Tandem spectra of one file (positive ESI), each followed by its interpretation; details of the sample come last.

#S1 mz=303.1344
- 182.083 = 3%
- 195.092 = 100% C13H11N2+
- 196.094 = 17%
- 207.091 = 11% C11H13NO3+•
- 224.095 = 4%
- 225.103 = 5% C14H13N2O+
- 267.114 = 3%
- 285.123 = 30%
- 286.129 = 4%
- 303.135 = 5% C16H19N2O4+ precursor
Annotation?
[M+H]+ of C16H18N2O4; best candidate, uncertain: Aspergillspin B, OCC(O)C(O)CC(O)c1nccc2c1[nH]c1ccccc12. Confidence 0.63. Retention time: 161 s.
Candidates for C16H18N2O4 [M+H]+, with the chance of each: Aspergillspin B, OCC(O)C(O)CC(O)c1nccc2c1[nH]c1ccccc12: 0.63 | something else: 0.37

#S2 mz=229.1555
- 70.067 = 26%
- 98.061 = 8% C5H8NO+
- 114.056 = 16% C5H8NO2+
- 114.093 = 8%
- 142.087 = 100% C7H12NO2+
- 147.091 = 6%
- 173.010 = 7%
- 175.088 = 9%
- 219.018 = 12%
- 229.155 = 83% C11H21N2O3+ precursor
Annotation?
[M]+ of C11H21N2O3; best candidate, uncertain: Tmap, CC(C(=O)N1CCCC1C(=O)[O-])[N+](C)(C)C. A better scan would help confirm this. Confidence 0.62. Retention time: 39 s.
Candidates for C11H20N2O3 [M]+, with the chance of each: Tmap, CC(C(=O)N1CCCC1C(=O)[O-])[N+](C)(C)C: 0.62 | something else: 0.38

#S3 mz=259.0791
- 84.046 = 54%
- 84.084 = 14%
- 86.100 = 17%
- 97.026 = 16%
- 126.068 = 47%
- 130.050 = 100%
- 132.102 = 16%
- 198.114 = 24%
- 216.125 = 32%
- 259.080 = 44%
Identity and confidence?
Mass differences fit C6H10O5 to 97.026. Small ions: 130.050 C5H8NO3+. No formula scored well. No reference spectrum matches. Retention time: 23 s.

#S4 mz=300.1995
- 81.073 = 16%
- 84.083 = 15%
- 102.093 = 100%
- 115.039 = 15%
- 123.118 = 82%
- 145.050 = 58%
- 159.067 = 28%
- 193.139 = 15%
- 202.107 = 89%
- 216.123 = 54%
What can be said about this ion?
Probably not a sample metabolite as such: magnesium adduct ion, MgC12H31NO4Na+. Confidence 0.56. Retention time: 186 s.

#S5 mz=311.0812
- 92.051 = 23% C6H6N+ (piece *c1ccc(N)cc1)
- 108.045 = 37% C6H6NO+
- 154.062 = 10% C6H8N3O2+ (piece *Nc1cc(OC)nc(OC)n1)
- 155.069 = 8%
- 156.012 = 40% C6H6NO2S+ (piece *S(=O)(=O)c1ccc(N)cc1)
- 156.077 = 100% C6H10N3O2+ (piece *Nc1cc(OC)nc(OC)n1)
- 173.059 = 7%
- 218.024 = 8% C6H8N3O4S+ (piece *S(=O)(=O)Nc1cc(OC)nc(OC)n1)
- 245.104 = 12% C12H13N4O2+
- 311.081 = 19% C12H15N4O4S+ precursor
Which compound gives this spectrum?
[M+H]+ of C12H14N4O4S, probably Sulfadimethoxine, COc1cc(NS(=O)(=O)c2ccc(N)cc2)nc(OC)n1. Confidence 0.79. Retention time: 240 s.
Candidates for C12H14N4O4S [M+H]+, with the chance of each: Sulfadimethoxine, COc1cc(NS(=O)(=O)c2ccc(N)cc2)nc(OC)n1: 0.79 | sulphamoprine, COc1cc(OC)nc(NS(=O)(=O)c2ccc(N)cc2)n1: 0.09 | Sulfadoxine, COc1ncnc(NS(=O)(=O)c2ccc(N)cc2)c1OC: 0.05 | something else: 0.07

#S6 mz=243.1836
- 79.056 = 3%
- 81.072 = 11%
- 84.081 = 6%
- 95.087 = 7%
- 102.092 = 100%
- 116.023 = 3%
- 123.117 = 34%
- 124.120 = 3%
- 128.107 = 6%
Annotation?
Small ions: 123.117 C9H15+, 102.092 C5H12NO+, 95.087 C7H11+, 84.081 C5H10N+. No formula scored well. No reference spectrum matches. Retention time: 154 s.

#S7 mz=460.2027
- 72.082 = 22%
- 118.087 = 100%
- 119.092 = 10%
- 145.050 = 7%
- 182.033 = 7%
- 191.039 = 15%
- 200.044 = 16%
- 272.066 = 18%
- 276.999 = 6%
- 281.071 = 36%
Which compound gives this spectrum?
Best ion formula, uncertain: C17H34NO13+. Another ion of the same compound would help confirm this. Retention time: 21 s.

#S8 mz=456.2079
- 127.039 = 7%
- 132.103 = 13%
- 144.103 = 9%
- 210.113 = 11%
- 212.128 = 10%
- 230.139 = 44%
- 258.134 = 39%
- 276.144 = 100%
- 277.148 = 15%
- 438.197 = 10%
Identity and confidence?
Likely formula C18H33NO12 ([M+H]+, ion C18H34NO12+). Retention time: 38 s.

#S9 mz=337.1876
- 114.101 = 2%
- 119.050 = 8% C8H7O+
- 131.130 = 4% C5H15N4+
- 147.045 = 13% C9H7O2+
- 175.040 = 48% C10H7O3+
- 176.043 = 6%
- 207.065 = 100% C9H9N3O3+•
- 208.069 = 11%
- 278.139 = 3%
- 337.189 = 12% C16H25N4O4+ precursor
What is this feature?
[M+H]+ of C16H24N4O4; best candidate, uncertain: Sinapoylagmatine, COc1cc(C=CC(=O)NCCCCN=C(N)N)cc(OC)c1O. Confidence 0.66. Retention time: 176 s.
Candidates for C16H24N4O4 [M+H]+, with the chance of each: Sinapoylagmatine, COc1cc(C=CC(=O)NCCCCN=C(N)N)cc(OC)c1O: 0.66 | something else: 0.34

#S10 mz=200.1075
- 81.035 = 6%
- 106.067 = 21% C7H8N+
- 107.074 = 8%
- 108.045 = 21% C6H6NO+
- 109.053 = 100% C6H7NO+•
- 110.057 = 7%
- 132.963 = 7%
- 176.980 = 7%
- 185.084 = 15% C12H11NO+•
- 200.106 = 29% C13H14NO+ precursor
Which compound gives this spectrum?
Likely formula C13H13NO ([M+H]+, ion C13H14NO+). A better scan would help confirm this. Confidence 0.93. Retention time: 313 s.

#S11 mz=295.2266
- 81.071 = 41% C6H9+
- 93.071 = 37% C7H9+
- 95.086 = 34% C7H11+
- 105.070 = 50% C8H9+
- 119.087 = 41% C9H11+
- 133.103 = 38% C10H13+
- 147.118 = 41% C11H15+
- 151.112 = 100% C10H15O+
- 165.128 = 42% C11H17O+
- 277.216 = 55%
Annotation?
Likely formula C18H30O3 ([M+H]+, ion C18H31O3+). Confidence 0.88. Retention time: 286 s.

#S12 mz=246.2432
- 70.066 = 2% C4H8N+
- 88.077 = 11%
- 102.093 = 4% C5H12NO+
- 106.087 = 11% C4H12NO2+
- 149.013 = 2%
- 184.207 = 1% C12H26N+
- 202.216 = 5%
- 228.233 = 22% C14H30NO+
- 229.235 = 4%
- 246.243 = 100% C14H32NO2+ precursor
What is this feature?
Ion formula C14H32NO2+; adduct and structure open. A better scan would help confirm this. Confidence 0.98. Retention time: 277 s.
Candidates, with the chance of each: 2-[decyl(2-hydroxyethyl)amino]ethanol, CCCCCCCCCCN(CCO)CCO as [M+H]+: 0.39 | Myristic acid, CCCCCCCCCCCCCC(=O)O as [M+NH4]+: 0.11 | something else: 0.50

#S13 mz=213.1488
- 67.056 = 28%
- 79.056 = 68%
- 81.072 = 100%
- 91.055 = 59% C7H7+
- 93.071 = 75% C7H9+
- 95.086 = 56% C7H11+
- 105.071 = 40% C8H9+
- 107.087 = 50% C8H11+
- 131.088 = 28%
- 133.103 = 30% C10H13+
What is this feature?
Ion formula C12H21O3+; adduct and structure open. Confidence 1.00. Retention time: 288 s.
Candidates for C12H22O4 [M+H-H2O]+, with the chance of each: Dodecanedioic acid, O=C(O)CCCCCCCCCCC(=O)O: 0.13 | something else: 0.87

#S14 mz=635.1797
- 167.032 = 13% C6H8NaO4+
- 185.042 = 2%
- 329.085 = 100% C12H18NaO9+
- 330.087 = 15%
- 331.087 = 4%
Best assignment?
Best ion formula, uncertain: C24H36NaO18+. Confidence 0.66. Retention time: 31 s.

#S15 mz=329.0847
- 118.085 = 7%
- 130.050 = 7%
- 136.061 = 33%
- 149.061 = 8% C9H9O2+
- 166.088 = 9%
- 167.031 = 100% C6H8NaO4+
- 182.083 = 8%
- 185.043 = 15% C6H10NaO5+
- 203.055 = 15% C8H11O6+
- 329.085 = 74% C12H18NaO9+ precursor
Identity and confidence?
Likely formula C12H18O9 ([M+Na]+, ion C12H18NaO9+). A better scan would help confirm this. Confidence 0.89. Retention time: 26 s.
Candidates for C12H18O9 [M+Na]+, with the chance of each: CC1OC(CO)=C(OC2OC(CO)C(O)C(O)C2O)C1=O: 0.05 | Penicitriketo, CC(=O)C1(O)C=C(OC2OC(CO)C(O)C(O)C2O)CO1: 0.04 | CC1=C(OC2OC(CO)C(O)C(O)C2O)C(=O)C(O)CO1 (in silico): 0.03 | something else: 0.88

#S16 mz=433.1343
- 127.039 = 54% C6H7O3+
- 165.055 = 81% C9H9O3+
- 183.066 = 36% C9H11O4+
- 193.050 = 49% C10H9O4+
- 207.066 = 65% C11H11O4+
- 225.076 = 83%
- 235.060 = 100%
- 243.086 = 36%
- 253.071 = 72%
- 271.082 = 34% C12H15O7+
Which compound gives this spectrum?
Best ion formula, uncertain: C18H25O12+. Confidence 0.69. Retention time: 45 s.

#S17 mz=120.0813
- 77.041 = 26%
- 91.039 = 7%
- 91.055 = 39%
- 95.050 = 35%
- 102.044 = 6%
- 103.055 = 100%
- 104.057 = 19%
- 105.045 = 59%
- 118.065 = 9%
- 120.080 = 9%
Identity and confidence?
Ion formula C8H10N+; adduct and structure open. Possibly formed in the source. Some main peaks are unassigned, so the spectrum may be mixed. Retention time: 42 s.

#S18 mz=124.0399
- 78.036 = 41%
- 79.043 = 8%
- 80.051 = 82% C5H6N+
- 81.054 = 7%
- 96.046 = 55% C5H6NO+
- 97.049 = 3%
- 106.028 = 3%
- 108.046 = 5%
- 124.040 = 100% C6H6NO2+ precursor
Best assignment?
Best ion formula, uncertain: C6H6NO2+. Possibly formed in the source. Confidence 0.57. Retention time: 22 s.

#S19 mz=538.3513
- 86.099 = 4%
- 104.108 = 32% C5H14NO+
- 105.111 = 2%
- 125.000 = 4%
- 184.074 = 100% C5H15NO4P+
- 185.076 = 9%
- 258.110 = 5%
- 337.273 = 4%
- 520.338 = 5%
- 538.350 = 28% C26H53NO8P+ precursor
Identity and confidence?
Likely formula C26H52NO8P ([M+H]+, ion C26H53NO8P+). Class: Glycerophospholipids. A better scan would help confirm this. Confidence 0.92. Retention time: 329 s.

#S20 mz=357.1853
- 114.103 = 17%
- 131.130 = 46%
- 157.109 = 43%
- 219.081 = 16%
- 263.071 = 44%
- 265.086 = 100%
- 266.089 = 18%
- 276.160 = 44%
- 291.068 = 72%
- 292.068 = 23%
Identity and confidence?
Small ions: 157.109 C6H13N4O+, 131.130 C5H15N4+, 114.103 C5H12N3+. No formula scored well. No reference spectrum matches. Retention time: 166 s.

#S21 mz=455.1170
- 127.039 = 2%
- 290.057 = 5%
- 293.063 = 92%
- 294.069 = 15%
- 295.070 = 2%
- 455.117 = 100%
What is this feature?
Best ion formula, uncertain: C18H24NaO12+. Another ion of the same compound would help confirm this. Retention time: 85 s.

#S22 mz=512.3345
- 86.097 = 4% C5H12N+
- 104.107 = 27% C5H14NO+
- 125.001 = 6% C2H6O4P+
- 184.073 = 100% C5H15NO4P+
- 185.078 = 6%
- 258.108 = 4%
- 311.261 = 3%
- 494.324 = 5%
- 512.334 = 30% C24H51NO8P+ precursor
What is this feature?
Tentatively the lipid LPC 16:0;O (C24H50NO8P, [M+H]+). Confidence 0.97. Retention time: 327 s.

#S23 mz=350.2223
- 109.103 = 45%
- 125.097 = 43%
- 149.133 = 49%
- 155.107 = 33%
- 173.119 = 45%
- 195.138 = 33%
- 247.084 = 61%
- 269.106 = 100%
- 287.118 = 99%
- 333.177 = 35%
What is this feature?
Small ions: 149.133 C11H17+, 125.097 C8H13O+. No formula scored well. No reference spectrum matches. Retention time: 289 s.

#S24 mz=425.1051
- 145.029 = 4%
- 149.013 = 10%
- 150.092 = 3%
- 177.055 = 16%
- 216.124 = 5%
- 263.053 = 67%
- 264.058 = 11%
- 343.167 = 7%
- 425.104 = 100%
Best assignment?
Mass differences fit C6H10O5 to 263.053. Candidate ion formulas, none certain: C17H22N4O5PS+ (90% of fragment height). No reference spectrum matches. Retention time: 157 s.

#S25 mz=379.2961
- 147.080 = 37% C10H11O+
- 151.077 = 24% C9H11O2+
- 163.076 = 42% C10H11O2+
- 175.076 = 30% C11H11O2+
- 175.112 = 25% C12H15O+
- 245.190 = 35%
- 273.186 = 35%
- 344.259 = 85% C22H34NO2+
- 345.263 = 27%
- 361.286 = 100% C22H37N2O2+
What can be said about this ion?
Best ion formula, uncertain: C22H39N2O3+. Confidence 0.54. Retention time: 296 s.

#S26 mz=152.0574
- 82.040 = 7% C3H4N3+
- 107.037 = 11% C4H3N4+
- 110.036 = 39% C4H4N3O+
- 134.047 = 6% C5H4N5+
- 135.031 = 100% C5H3N4O+
- 136.033 = 8%
- 136.078 = 8%
- 140.987 = 10%
- 150.091 = 9%
- 152.056 = 36% C5H6N5O+ precursor
Annotation?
Best ion formula, uncertain: C5H6N5O+. A better scan would help confirm this. Confidence 0.72. Retention time: 38 s.

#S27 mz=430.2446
- 99.045 = 9% C5H7O2+
- 102.092 = 12% C5H12NO+
- 115.041 = 12%
- 123.117 = 15% C9H15+
- 159.065 = 36% C7H11O4+ (piece *CCOC(=O)CCC(=O)OC)
- 160.069 = 5%
- 216.123 = 100% C10H18NO4+
- 217.128 = 13%
- 242.138 = 6%
- 430.245 = 11% C21H36NO8+ precursor
Identity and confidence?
[M+H]+ of C21H35NO8, probably COC(=O)CCC(=O)OCCN1C(C)(C)CC(OC(=O)CCC(=O)OC)CC1(C)C. Confidence 0.78. Retention time: 212 s.
Candidates for C21H35NO8 [M+H]+, with the chance of each: COC(=O)CCC(=O)OCCN1C(C)(C)CC(OC(=O)CCC(=O)OC)CC1(C)C: 0.78 | something else: 0.22

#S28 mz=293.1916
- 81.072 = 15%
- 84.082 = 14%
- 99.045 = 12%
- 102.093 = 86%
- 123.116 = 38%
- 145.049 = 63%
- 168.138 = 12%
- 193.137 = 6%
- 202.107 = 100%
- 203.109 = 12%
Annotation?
Small ions: 102.093 C5H12NO+, 84.082 C5H10N+. No formula scored well. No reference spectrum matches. Retention time: 167 s.

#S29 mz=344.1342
- 119.050 = 33% C8H7O+
- 123.044 = 62% C7H7O2+
- 136.076 = 61% C8H10NO+
- 147.044 = 32% C9H7O2+
- 148.077 = 72% C9H10NO+
- 165.055 = 83% C9H9O3+
- 182.082 = 35% C9H12NO3+
- 280.118 = 100% C14H18NO5+
- 308.113 = 65%
- 326.125 = 48% C15H20NO7+
Identity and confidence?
Likely N-Fructosyl tyrosine, O=C(O)C(Cc1ccc(O)cc1)NCC1(O)OC(CO)C(O)C1O or a close isomer (C15H21NO8, [M+H]+). Class: Carboxylic acids and derivatives. Confidence 0.80. Retention time: 28 s.
Candidates for C15H21NO8 [M+H]+, with the chance of each: N-(1-deoxy-fructopyranos-1-yl)-tyrosine betaine, O=C(O)C(Cc1ccc(O)cc1)NCC1(O)OCC(O)C(O)C1O: 0.16 | N-Fructosyl tyrosine, O=C(O)C(Cc1ccc(O)cc1)NCC1(O)OC(CO)C(O)C1O: 0.16 | O=C(O)C(Cc1ccc(O)cc1)NCC(=O)C(O)C(O)C(O)CO: 0.04 | something else: 0.64

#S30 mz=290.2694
- 88.078 = 23%
- 118.087 = 9% C5H12NO2+
- 122.083 = 3%
- 184.072 = 3%
- 242.188 = 3%
- 242.249 = 100% C15H32NO+
- 243.252 = 14%
- 272.256 = 6%
- 288.287 = 6%
- 290.269 = 31% C16H36NO3+ precursor
Identity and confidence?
Best ion formula, uncertain: C16H36NO3+. Confidence 0.50. Retention time: 324 s.
Candidates for C16H36NO3 [M]+, with the chance of each: dodecyl-hydroxy-bis(2-hydroxyethyl)azanium, CCCCCCCCCCCC[N+](O)(CCO)CCO: 0.43 | something else: 0.57

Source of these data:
Source given for the study: food metagenome
Acquired on: maXis
Preparation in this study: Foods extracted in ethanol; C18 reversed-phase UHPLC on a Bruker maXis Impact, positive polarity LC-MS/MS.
Run details: method: C18 RP-UHPLC, positive mode, maXis Impact; extract: ethanol; material: food; dose: 10x dilution
Data set: FOOD Project - Plate 1
Keywords: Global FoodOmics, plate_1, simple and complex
